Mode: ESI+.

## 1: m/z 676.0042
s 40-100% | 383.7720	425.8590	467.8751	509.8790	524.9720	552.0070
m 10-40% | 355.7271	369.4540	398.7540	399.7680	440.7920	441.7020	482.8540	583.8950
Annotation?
Likely inorganic or metal-containing ion. (p = 0.65). Eluted at 55.6 min.

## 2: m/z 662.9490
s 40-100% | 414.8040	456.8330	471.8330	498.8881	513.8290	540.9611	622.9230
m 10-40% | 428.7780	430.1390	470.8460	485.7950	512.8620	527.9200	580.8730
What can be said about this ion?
Likely inorganic or metal-containing ion. (p = 0.65). Eluted at 55.6 min.

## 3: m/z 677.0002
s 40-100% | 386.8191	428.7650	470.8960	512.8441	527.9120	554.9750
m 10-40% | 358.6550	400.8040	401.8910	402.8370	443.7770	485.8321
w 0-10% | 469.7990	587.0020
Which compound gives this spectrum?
Likely inorganic or metal-containing ion. (p = 0.65). Eluted at 55.6 min.

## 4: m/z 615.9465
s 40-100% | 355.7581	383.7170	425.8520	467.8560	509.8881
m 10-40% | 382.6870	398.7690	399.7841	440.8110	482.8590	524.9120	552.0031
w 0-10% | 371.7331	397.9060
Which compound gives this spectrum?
Likely inorganic or metal-containing ion. (p = 0.65). Eluted at 55.6 min.

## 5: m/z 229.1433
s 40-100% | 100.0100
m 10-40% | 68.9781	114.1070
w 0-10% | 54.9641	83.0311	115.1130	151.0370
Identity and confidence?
Ion formula probably C12H21O4+. Another ion of the same compound would help confirm this. Much of the strong signal is not assigned to this ion. Eluted at 55.6 min.

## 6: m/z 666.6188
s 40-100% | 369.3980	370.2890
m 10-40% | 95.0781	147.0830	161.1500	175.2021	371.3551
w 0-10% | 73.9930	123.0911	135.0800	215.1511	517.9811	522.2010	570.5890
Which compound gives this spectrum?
The ion is C45H80NO2+. This scan alone may not settle the call. Eluted at 55.6 min.

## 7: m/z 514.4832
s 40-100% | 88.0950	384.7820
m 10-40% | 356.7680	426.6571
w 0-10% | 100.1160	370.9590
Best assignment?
Ion formula probably C31H64NO4+. This scan alone may not settle the call. Much of the strong signal is not assigned to this ion. Eluted at 55.6 min.

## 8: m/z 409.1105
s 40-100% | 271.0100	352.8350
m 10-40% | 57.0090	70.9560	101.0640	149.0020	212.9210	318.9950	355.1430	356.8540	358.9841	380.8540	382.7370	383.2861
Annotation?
Formula: undetermined. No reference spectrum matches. Eluted at 55.6 min.

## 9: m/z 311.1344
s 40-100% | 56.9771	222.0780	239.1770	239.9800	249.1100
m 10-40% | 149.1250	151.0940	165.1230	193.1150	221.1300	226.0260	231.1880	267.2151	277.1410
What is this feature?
Likely siloxane background ion. This scan alone may not settle the call. (p = 0.93). Eluted at 55.6 min.

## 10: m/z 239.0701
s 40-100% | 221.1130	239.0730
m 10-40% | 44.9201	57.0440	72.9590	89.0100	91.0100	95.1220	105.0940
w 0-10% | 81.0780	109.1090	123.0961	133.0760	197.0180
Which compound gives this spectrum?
Formula: undetermined. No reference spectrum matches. Eluted at 55.6 min.

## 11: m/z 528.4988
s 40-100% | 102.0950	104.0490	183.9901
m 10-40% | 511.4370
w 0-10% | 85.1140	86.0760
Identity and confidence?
Ion formula probably C32H66NO4+. Much of the strong signal is not assigned to this ion. Eluted at 55.6 min.

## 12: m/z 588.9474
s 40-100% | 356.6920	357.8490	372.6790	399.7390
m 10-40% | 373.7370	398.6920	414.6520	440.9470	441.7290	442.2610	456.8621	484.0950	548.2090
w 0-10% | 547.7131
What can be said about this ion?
Likely inorganic or metal-containing ion. (p = 0.65). Eluted at 55.6 min.

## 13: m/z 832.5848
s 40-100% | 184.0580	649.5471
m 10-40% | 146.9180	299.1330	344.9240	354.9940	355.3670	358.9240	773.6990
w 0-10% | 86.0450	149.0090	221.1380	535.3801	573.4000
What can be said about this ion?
Ion formula probably C48H83NO8P+. This scan alone may not settle the call. Eluted at 55.6 min.

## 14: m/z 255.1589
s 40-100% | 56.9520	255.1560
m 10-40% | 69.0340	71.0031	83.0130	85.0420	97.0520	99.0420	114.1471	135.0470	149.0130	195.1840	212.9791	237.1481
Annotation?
Neutral losses: H2O to 237.1481. Formula: undetermined. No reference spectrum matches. Eluted at 55.6 min.

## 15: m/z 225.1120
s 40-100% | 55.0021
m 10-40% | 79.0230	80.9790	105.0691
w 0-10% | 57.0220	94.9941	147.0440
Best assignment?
The ion is C12H17O4+. This scan alone may not settle the call. Eluted at 55.6 min.

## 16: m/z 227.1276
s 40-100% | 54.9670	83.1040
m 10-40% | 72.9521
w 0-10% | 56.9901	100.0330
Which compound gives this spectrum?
The ion is C12H19O4+. This scan alone may not settle the call. Much of the strong signal is not assigned to this ion. Eluted at 55.6 min.

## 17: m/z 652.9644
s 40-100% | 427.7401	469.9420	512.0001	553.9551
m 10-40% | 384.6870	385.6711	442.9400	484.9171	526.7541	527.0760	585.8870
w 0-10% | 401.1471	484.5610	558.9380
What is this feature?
Likely inorganic or metal-containing ion. (p = 0.65). Eluted at 55.6 min.

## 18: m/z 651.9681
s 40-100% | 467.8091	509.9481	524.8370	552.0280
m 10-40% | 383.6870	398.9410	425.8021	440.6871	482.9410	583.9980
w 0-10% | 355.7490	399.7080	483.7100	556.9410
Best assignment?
Likely inorganic or metal-containing ion. (p = 0.65). Eluted at 55.6 min.

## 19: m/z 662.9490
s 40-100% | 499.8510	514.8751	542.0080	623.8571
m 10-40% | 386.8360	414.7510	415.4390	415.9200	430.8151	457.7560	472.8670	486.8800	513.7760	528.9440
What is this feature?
Likely inorganic or metal-containing ion. (p = 0.65). Eluted at 55.7 min.

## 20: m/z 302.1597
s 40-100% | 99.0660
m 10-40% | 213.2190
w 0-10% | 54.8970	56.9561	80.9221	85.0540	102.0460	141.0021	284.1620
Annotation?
The ion is C14H24NO6+. This scan alone may not settle the call. Eluted at 55.7 min.

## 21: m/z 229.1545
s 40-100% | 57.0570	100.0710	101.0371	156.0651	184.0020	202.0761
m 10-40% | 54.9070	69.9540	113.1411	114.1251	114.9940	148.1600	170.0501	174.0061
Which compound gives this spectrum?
Ion formula probably C11H21N2O3+. This scan alone may not settle the call. Much of the strong signal is not assigned to this ion. Eluted at 55.7 min.

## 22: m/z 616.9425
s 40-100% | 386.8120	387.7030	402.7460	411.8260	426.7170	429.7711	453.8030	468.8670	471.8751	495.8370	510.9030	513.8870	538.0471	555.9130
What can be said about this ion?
Likely inorganic or metal-containing ion. (p = 0.65). Eluted at 55.7 min.

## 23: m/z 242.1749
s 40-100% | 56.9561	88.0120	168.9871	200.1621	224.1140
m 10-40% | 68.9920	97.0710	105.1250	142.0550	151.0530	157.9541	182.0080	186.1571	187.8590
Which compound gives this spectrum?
Ion formula probably C13H24NO3+. Much of the strong signal is not assigned to this ion. Eluted at 55.7 min.

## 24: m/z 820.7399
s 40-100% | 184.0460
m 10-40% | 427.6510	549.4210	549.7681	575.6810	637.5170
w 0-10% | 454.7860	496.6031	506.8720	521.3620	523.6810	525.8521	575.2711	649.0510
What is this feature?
Ion formula probably C51H98NO6+. This scan alone may not settle the call. Much of the strong signal is not assigned to this ion. Eluted at 55.7 min.

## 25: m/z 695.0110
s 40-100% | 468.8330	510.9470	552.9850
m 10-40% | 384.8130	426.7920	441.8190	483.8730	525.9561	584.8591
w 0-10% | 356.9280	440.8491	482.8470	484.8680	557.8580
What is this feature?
Likely inorganic or metal-containing ion. (p = 0.65). Eluted at 55.7 min.

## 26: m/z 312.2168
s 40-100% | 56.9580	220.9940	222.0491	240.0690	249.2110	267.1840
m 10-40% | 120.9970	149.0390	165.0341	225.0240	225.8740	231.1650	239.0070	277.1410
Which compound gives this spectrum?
Ion formula probably C17H30NO4+. Another ion of the same compound would help confirm this. Much of the strong signal is not assigned to this ion. Eluted at 55.7 min.

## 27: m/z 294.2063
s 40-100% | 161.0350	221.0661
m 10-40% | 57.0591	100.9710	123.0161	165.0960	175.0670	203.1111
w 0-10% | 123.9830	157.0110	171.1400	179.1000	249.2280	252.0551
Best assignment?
Ion formula probably C17H28NO3+. Much of the strong signal is not assigned to this ion. Eluted at 55.7 min.

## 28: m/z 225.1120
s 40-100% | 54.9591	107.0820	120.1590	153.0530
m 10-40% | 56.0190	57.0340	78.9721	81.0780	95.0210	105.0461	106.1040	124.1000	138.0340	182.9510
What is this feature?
The ion is C12H17O4+. This scan alone may not settle the call. Much of the strong signal is not assigned to this ion. Eluted at 55.7 min.

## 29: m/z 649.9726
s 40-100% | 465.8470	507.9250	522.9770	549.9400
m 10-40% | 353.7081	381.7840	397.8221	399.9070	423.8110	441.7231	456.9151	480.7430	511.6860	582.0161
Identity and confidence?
Likely inorganic or metal-containing ion. (p = 0.65). Eluted at 55.7 min.

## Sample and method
Organism or sample type: Homo sapiens
Mass spectrometer: Orbitrap Eclipse
Sample: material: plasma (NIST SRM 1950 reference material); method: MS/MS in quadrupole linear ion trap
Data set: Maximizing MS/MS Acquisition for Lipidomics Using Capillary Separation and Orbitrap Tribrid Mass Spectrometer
